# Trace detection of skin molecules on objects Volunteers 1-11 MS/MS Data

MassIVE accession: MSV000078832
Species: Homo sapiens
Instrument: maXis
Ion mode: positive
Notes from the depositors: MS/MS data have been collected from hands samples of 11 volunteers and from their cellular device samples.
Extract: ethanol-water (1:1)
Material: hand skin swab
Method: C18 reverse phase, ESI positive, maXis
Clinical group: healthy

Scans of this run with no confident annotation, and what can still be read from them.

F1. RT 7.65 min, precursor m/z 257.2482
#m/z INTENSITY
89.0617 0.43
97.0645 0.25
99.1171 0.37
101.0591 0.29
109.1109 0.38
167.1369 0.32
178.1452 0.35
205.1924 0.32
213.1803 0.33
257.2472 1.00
Ion formula probably C16H33O2+. A better scan would help confirm this.

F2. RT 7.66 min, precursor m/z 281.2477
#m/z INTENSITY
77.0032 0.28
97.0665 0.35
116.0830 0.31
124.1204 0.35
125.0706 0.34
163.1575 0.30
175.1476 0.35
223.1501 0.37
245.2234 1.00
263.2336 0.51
Ion formula probably C18H33O2+. A better scan would help confirm this. Much of the strong signal is not assigned to this ion.

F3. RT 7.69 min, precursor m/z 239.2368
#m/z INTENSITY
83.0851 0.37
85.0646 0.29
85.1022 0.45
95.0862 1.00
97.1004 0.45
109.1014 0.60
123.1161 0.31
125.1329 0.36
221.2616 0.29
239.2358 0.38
Fragments with one fitting formula: 125.1329 C9H17+, 123.1161 C9H15+, 109.1014 C8H13+, 97.1004 C7H13+, 95.0862 C7H11+, 85.1022 C6H13+, 83.0851 C6H11+.

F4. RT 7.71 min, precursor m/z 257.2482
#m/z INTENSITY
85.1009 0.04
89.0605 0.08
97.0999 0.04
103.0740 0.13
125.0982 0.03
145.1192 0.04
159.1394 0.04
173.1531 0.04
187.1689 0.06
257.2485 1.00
Ion formula probably C16H33O2+.

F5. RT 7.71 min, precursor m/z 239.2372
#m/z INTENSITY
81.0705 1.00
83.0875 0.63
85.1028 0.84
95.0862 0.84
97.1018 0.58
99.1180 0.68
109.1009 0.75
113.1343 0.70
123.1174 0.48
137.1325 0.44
Composition C16H31O+; not identified further. A better scan would help confirm this.

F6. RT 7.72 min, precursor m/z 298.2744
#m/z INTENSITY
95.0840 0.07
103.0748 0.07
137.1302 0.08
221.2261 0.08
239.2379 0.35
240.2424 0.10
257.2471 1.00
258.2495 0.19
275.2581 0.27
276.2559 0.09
Ion formula probably C18H36NO2+. A better scan would help confirm this. Confidence 0.90.
Fragment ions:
- 257.2471 C16H33O2+ (loss of C2H3N)
- 239.2379 C16H31O+ (loss of C2H5NO)
- 221.2261 C16H29+ (loss of C2H7NO2)
- 103.0748 C5H11O2+

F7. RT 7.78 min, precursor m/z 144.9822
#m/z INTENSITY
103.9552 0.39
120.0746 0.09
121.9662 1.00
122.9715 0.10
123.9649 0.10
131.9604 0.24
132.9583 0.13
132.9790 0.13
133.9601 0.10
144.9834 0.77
Likely inorganic or metal-containing ion. Confidence 0.80.

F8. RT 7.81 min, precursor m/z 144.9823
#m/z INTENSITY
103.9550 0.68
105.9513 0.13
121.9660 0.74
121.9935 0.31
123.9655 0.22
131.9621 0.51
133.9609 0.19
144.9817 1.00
Likely inorganic or metal-containing ion. Confidence 0.80.

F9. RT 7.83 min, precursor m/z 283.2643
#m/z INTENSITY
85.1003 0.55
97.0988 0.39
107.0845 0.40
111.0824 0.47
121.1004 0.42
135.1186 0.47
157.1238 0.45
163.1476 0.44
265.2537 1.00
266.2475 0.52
Composition C18H35O2+; not identified further. Much of the strong signal is not assigned to this ion.

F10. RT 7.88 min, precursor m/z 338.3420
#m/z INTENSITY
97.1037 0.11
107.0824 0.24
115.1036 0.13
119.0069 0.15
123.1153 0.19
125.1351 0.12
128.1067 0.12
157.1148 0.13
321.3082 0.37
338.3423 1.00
Ion formula probably C22H44NO+. A better scan would help confirm this.

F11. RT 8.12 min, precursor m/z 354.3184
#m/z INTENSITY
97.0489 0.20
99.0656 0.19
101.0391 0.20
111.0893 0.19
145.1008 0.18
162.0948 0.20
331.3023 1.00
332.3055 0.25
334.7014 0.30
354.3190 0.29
Fragments with one fitting formula: 145.1008 C11H13+, 101.0391 C8H5+, 99.0656 C3H7N4+.

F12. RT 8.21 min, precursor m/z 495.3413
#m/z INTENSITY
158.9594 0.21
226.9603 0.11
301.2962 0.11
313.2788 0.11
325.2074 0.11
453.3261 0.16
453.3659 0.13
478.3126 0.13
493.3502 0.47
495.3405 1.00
Precursor loses NH3 to 478.3126, C2H2O to 453.3261.

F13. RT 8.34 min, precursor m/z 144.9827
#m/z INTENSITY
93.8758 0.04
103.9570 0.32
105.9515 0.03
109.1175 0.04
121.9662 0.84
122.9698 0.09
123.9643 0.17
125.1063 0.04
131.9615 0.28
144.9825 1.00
Likely inorganic or metal-containing ion. Confidence 0.80.

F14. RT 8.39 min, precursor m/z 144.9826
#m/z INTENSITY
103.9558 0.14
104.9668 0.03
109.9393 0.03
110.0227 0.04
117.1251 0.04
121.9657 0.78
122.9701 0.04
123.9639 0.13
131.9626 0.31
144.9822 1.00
Likely inorganic or metal-containing ion. Confidence 0.80.

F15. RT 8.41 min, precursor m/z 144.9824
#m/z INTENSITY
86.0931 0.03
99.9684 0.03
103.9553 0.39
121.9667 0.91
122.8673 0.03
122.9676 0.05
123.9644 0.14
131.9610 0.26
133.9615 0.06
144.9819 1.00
Likely inorganic or metal-containing ion. Confidence 0.80.

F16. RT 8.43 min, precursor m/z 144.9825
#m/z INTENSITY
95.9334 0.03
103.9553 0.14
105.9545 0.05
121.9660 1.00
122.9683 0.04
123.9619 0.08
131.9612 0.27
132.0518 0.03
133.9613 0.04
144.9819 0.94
Likely inorganic or metal-containing ion. Confidence 0.80.

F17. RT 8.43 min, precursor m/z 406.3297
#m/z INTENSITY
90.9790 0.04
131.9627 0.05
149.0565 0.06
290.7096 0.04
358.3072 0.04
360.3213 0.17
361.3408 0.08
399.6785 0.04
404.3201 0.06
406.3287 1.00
Ion formula probably C23H45NNaO3+. Another ion of the same compound would help confirm this.

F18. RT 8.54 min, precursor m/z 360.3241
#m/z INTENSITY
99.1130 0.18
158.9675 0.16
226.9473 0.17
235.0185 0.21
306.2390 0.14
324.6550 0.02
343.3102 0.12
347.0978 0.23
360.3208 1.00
Ion formula probably C22H43NNaO+. Another ion of the same compound would help confirm this.

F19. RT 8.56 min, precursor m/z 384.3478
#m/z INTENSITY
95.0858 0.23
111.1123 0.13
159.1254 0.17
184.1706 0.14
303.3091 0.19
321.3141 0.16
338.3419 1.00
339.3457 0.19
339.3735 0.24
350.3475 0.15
Composition C23H46NO3+; not identified further. A better scan would help confirm this.

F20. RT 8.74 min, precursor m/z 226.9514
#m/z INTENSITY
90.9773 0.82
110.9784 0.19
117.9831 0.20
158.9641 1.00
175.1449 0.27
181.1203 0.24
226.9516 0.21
Likely salt cluster ion: C3HO4F3Na3+. A better scan would help confirm this. Confidence 0.90.

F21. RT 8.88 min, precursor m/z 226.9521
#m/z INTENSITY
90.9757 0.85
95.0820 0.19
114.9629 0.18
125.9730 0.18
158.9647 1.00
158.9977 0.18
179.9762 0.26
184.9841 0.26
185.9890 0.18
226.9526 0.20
Likely inorganic or metal-containing ion. Confidence 0.80.

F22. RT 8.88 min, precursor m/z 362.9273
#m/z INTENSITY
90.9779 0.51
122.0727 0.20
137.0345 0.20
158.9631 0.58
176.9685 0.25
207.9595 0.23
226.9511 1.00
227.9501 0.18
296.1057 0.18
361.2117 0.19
Likely inorganic or metal-containing ion. A better scan would help confirm this. Confidence 0.70.

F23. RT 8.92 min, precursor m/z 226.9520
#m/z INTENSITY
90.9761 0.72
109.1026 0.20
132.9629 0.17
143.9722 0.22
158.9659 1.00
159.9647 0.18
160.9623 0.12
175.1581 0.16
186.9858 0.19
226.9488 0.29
Likely inorganic or metal-containing ion. Confidence 0.80.

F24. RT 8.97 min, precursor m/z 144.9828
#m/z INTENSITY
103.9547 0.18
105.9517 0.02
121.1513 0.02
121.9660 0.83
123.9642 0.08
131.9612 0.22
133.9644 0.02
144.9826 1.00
Likely inorganic or metal-containing ion. Confidence 0.80.

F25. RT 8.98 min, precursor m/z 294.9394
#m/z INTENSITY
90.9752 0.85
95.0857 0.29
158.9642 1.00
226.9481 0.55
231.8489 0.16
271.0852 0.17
Likely inorganic or metal-containing ion. Confidence 0.80.

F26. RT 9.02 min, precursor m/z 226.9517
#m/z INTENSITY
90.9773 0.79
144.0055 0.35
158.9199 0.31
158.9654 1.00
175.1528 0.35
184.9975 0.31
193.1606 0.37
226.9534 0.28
Likely inorganic or metal-containing ion. Confidence 0.80.

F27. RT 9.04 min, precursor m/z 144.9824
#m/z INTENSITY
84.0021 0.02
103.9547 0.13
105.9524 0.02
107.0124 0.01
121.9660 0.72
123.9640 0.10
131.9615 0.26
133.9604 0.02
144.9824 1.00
Likely inorganic or metal-containing ion. Confidence 0.80.

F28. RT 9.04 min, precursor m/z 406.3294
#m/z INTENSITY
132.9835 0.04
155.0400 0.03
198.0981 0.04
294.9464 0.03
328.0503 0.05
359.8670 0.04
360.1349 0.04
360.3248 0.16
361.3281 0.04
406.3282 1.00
Ion formula probably C23H45NNaO3+. Another ion of the same compound would help confirm this.

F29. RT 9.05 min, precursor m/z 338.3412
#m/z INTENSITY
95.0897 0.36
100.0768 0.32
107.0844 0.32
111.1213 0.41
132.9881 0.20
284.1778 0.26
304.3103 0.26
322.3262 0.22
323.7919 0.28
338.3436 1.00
Fragments with one fitting formula: 100.0768 C5H10NO+.

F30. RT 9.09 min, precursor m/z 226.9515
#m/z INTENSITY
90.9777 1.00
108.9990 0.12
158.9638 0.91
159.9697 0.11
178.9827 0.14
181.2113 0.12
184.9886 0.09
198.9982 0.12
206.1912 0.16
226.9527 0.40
Likely salt cluster ion: C3HO4F3Na3+. A better scan would help confirm this. Confidence 0.89.
